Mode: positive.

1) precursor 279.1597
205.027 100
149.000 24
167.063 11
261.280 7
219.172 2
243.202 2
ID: Ion formula C16H23O4+; adduct and structure open. This scan alone may not settle the call. Some main peaks are unassigned, so the spectrum may be mixed. Elutes at 2542 s.

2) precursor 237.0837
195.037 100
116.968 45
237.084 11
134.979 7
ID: Likely calcium adduct ion: CaC8H21O3S+. Elutes at 2536 s.

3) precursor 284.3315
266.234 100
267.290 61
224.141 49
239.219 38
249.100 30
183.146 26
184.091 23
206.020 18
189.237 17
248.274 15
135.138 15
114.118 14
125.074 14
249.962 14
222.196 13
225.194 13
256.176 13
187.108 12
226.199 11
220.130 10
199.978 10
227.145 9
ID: Best ion formula, uncertain: C19H42N+. Some main peaks are unassigned, so the spectrum may be mixed. Elutes at 2561 s.

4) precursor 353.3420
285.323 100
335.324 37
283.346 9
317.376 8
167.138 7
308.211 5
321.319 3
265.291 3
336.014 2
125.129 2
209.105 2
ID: Best ion formula, uncertain: C23H45O2+. This scan alone may not settle the call. Some main peaks are unassigned, so the spectrum may be mixed. Elutes at 2590 s.

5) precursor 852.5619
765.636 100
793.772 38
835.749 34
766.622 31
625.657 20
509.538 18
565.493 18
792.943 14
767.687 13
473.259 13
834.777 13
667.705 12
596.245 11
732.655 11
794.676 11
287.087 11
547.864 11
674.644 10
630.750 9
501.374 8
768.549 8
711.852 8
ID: Best ion formula, uncertain: C43H83NO13P+. This ion alone may not settle the call. Some main peaks are unassigned, so the spectrum may be mixed. Elutes at 2580 s.

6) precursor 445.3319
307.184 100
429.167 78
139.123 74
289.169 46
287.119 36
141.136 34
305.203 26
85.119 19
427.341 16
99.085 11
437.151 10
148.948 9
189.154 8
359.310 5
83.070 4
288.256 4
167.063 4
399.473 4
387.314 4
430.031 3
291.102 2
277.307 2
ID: Best ion formula, uncertain: C28H45O4+. This scan alone may not settle the call. Some main peaks are unassigned, so the spectrum may be mixed. Elutes at 2578 s.

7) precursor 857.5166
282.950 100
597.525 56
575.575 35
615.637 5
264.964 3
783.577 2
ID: Ion formula C43H79NaO13P+; adduct and structure open. This scan alone may not settle the call. Elutes at 2528 s.

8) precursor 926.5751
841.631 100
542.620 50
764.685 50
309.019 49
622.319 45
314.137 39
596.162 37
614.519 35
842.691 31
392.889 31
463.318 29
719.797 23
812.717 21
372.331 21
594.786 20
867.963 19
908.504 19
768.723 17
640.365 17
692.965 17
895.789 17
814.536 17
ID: Best ion formula, uncertain: C49H85NO13P+. This ion alone may not settle the call. Some main peaks are unassigned, so the spectrum may be mixed. Elutes at 2556 s.

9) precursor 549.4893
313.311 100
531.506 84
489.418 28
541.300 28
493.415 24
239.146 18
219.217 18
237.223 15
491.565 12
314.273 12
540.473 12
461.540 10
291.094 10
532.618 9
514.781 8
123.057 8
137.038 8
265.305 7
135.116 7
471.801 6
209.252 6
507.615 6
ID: Best ion formula, uncertain: C35H65O4+. Elutes at 2531 s.

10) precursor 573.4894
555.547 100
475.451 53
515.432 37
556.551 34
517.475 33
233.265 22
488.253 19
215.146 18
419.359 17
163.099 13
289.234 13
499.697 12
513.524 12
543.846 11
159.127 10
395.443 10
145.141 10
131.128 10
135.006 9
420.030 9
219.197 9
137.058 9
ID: Best ion formula, uncertain: C37H65O4+. This scan alone may not settle the call. Some main peaks are unassigned, so the spectrum may be mixed. Elutes at 2576 s.

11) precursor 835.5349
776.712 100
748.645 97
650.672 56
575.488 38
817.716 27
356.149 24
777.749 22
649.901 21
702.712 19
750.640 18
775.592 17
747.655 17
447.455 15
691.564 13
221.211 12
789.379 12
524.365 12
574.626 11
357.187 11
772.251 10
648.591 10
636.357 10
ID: Fragment formulas: 575.488 C33H67O7+, 357.187 C25H25O2+. Best ion formula, uncertain: C48H76NaO10+. Some main peaks are unassigned, so the spectrum may be mixed. Elutes at 2539 s.

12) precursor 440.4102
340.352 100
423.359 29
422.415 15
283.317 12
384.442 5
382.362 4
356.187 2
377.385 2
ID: Best ion formula, uncertain: C27H54NO3+. This scan alone may not settle the call. Some main peaks are unassigned, so the spectrum may be mixed. Elutes at 2585 s.

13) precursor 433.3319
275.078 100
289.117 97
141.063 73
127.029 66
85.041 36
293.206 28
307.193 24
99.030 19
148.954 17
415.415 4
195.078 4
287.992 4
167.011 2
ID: Best ion formula, uncertain: C27H45O4+. This scan alone may not settle the call. Some main peaks are unassigned, so the spectrum may be mixed. Elutes at 2551 s.

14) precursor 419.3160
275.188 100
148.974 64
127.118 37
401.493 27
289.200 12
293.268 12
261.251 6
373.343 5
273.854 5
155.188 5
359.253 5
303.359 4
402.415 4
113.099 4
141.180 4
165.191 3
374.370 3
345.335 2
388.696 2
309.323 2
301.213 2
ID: Ion formula C26H43O4+; adduct and structure open. This scan alone may not settle the call. Some main peaks are unassigned, so the spectrum may be mixed. Elutes at 2574 s.

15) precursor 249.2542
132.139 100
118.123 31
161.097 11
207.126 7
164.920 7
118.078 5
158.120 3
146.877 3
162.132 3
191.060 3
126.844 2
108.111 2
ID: Low-mass fragments fit 132.139 C7H18NO+, 118.123 C6H16NO+. Elutes at 2528 s.

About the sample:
Sample origin: Homo sapiens
Mass spectrometer: LTQ Orbitrap Velos
Method: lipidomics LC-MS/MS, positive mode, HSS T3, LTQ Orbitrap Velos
Material: primary lung fibroblasts
Time: 12 h
Treatment: icMERS-CoV infection
Study: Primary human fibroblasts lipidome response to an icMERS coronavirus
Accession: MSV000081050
